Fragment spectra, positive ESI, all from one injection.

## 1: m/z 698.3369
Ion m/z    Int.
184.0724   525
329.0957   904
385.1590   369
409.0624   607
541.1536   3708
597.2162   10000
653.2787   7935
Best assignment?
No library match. Candidate ion formulas, none certain: C38H49N3NaO8+ (score 0.08, explains 78%). Mass differences fit C2H7N to 653.2787. Retention time: 1448 s.

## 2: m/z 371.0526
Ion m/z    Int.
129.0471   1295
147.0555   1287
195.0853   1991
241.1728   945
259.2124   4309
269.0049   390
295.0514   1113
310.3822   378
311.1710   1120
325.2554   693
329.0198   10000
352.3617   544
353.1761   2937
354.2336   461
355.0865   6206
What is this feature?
Reads as metal adduct ion. This scan alone may not settle the call. Estimated probability 0.76. Retention time: 1459 s.

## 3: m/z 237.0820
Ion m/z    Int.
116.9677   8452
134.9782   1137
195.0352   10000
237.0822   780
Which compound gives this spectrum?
Reads as calcium adduct ion (CaC8H21O3S+). Estimated probability 0.93. Retention time: 1473 s.

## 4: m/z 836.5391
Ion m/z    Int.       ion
91.0540    1037       C7H7+
93.0696    681        C7H9+
95.0851    1199       C7H11+
105.0692   756        C8H9+
107.0850   603        C8H11+
109.1005   834        C8H13+
117.0691   683        C9H9+
119.0850   646        C9H11+
120.9656   1357
121.1007   604        C9H13+
123.1159   601        C9H15+
131.0848   744        C10H11+
133.1004   593        C10H13+
145.1004   665        C11H13+
184.0723   6997       C5H15NO4P+
207.9967   7061
341.3026   1804       C21H41O3+
629.5471   1038       C41H73O4+
651.5309   10000
652.5958   708
748.4905   2954       C42H71NO8P+ (C4H8O2 lost)
749.4976   1969
Identity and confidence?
A weak lead: PS 40:6, C46H78NO10P, [M+H]+. Estimated probability 0.66. Retention time: 1476 s.

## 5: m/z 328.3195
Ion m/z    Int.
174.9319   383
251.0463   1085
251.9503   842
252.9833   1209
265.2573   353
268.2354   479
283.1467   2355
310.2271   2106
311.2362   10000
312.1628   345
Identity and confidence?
Composition C20H42NO2+; not identified further. Much of the strong signal is not assigned to this ion. Retention time: 1484 s.

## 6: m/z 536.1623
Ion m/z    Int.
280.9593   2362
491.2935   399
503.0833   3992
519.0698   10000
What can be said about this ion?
Reads as siloxane background ion. This scan alone may not settle the call. Estimated probability 0.93. Retention time: 1504 s.

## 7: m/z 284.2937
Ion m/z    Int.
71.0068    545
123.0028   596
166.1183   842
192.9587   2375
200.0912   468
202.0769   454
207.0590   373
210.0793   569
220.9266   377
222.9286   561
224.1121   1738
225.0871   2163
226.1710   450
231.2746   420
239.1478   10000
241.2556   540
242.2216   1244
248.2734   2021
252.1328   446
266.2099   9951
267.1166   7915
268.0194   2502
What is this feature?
Ion formula probably C18H38NO+. Much of the strong signal is not assigned to this ion. Retention time: 1505 s.

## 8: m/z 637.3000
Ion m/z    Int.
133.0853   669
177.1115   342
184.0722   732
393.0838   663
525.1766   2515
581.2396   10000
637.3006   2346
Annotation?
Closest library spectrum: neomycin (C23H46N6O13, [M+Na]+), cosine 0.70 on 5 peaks; too weak to name it. Candidate ion formulas, none certain: C33H49O10S+ (score 0.56, explains 100%). The first would be C33H48O10S as [M+H]+. Assuming C33H49O10S+: peaks explained: 581.2396 C29H41O10S+, 525.1766 C25H33O10S+, 393.0838 C15H21O10S+, 133.0853 C6H13O3+. Mass differences fit C4H8 to 581.2396. Retention time: 1505 s.

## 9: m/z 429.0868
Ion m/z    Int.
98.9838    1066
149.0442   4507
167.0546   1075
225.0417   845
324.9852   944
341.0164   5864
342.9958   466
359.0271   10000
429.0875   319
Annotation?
Reads as siloxane background ion. Estimated probability 0.95. Retention time: 1509 s.

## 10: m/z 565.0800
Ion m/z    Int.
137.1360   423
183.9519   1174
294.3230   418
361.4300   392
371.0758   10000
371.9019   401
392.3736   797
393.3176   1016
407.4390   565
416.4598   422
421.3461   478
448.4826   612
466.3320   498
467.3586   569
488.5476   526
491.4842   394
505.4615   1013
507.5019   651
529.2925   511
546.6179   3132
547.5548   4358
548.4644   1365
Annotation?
Ion formula probably C16H27N2O16P2+. This scan alone may not settle the call. Retention time: 1514 s.

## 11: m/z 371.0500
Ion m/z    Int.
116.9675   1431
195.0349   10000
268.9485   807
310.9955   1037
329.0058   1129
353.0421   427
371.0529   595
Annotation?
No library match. Candidate ion formulas, none certain: C15H16FN2O4S2+ (score 0.36, explains 96%). Retention time: 1516 s.

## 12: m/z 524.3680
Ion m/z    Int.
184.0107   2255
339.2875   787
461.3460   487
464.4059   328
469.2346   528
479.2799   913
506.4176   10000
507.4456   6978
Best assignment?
Composition C26H55NO7P+; not identified further. This scan alone may not settle the call. Much of the strong signal is not assigned to this ion. Retention time: 1520 s.

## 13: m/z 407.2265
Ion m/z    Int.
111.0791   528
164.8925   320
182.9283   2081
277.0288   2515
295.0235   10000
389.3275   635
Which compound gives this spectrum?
Composition C20H39O4S2+; not identified further. This scan alone may not settle the call. Much of the strong signal is not assigned to this ion. Retention time: 1531 s.

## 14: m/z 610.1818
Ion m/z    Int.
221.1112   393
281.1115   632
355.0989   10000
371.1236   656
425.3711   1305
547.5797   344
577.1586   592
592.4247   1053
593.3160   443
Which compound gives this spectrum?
Reads as siloxane background ion. This scan alone may not settle the call. Estimated probability 0.93. Retention time: 1532 s.

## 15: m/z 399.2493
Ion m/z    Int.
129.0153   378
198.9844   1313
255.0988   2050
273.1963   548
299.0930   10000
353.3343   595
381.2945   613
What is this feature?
Composition C18H40O7P+; not identified further. This scan alone may not settle the call. Much of the strong signal is not assigned to this ion. Retention time: 1533 s.

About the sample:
Organism or sample type: Mus musculus
Instrument: LTQ Orbitrap Velos
Preparation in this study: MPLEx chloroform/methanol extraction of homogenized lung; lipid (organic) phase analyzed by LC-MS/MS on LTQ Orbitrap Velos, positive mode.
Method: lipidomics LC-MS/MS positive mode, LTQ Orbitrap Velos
Treatment: mock infection (PBS)
Material: lung
Time: 1 days
Title: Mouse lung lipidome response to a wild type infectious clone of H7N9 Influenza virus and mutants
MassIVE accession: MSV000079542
